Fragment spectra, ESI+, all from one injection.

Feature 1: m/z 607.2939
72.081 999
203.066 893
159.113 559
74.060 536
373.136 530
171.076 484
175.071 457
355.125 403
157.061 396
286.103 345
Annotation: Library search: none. No confident formula. Small ions: 171.076 C7H11N2O3+, 157.061 C6H9N2O3+, 74.060 C3H8NO+, 72.081 C4H10N+. It comes off at 1.5 min.

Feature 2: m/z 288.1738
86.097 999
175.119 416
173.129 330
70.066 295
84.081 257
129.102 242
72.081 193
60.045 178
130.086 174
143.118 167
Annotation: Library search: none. No confident formula. Small ions: 173.129 C8H17N2O2+, 143.118 C7H15N2O+, 130.086 C6H12NO2+, 129.102 C6H13N2O+, 86.097 C5H12N+, 84.081 C5H10N+, 72.081 C4H10N+, 70.066 C4H8N+, 60.045 C2H6NO+. It comes off at 1.9 min.

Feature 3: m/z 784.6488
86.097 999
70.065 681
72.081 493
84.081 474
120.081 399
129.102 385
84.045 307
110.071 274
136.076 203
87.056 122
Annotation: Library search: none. No confident formula. Small ions: 136.076 C8H10NO+, 129.102 C6H13N2O+, 120.081 C8H10N+, 110.071 C5H8N3+, 87.056 C3H7N2O+, 86.097 C5H12N+, 84.081 C5H10N+, 84.045 C4H6NO+, 72.081 C4H10N+, 70.065 C4H8N+. It comes off at 4.3 min.

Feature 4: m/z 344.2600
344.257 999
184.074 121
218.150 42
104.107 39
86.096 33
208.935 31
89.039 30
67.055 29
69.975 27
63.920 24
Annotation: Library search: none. No confident formula. Small ions: 104.107 C5H14NO+, 89.039 C7H5+, 86.096 C5H12N+, 67.055 C5H7+. It comes off at 6.5 min.

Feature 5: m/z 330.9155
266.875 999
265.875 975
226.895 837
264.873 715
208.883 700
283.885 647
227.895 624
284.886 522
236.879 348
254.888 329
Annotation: Reads as inorganic or metal-containing ion. Confidence 0.80. It comes off at 12.1 min.

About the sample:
Organism or sample type: Mus musculus
Acquired on: Q Exactive
Study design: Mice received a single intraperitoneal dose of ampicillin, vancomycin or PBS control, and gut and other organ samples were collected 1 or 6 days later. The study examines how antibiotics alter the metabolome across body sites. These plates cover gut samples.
Extract: methanol-water (1:1)
Material: ileum
Method: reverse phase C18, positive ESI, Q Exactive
Study: ABX 3D Mouse Plates 1-16
MassIVE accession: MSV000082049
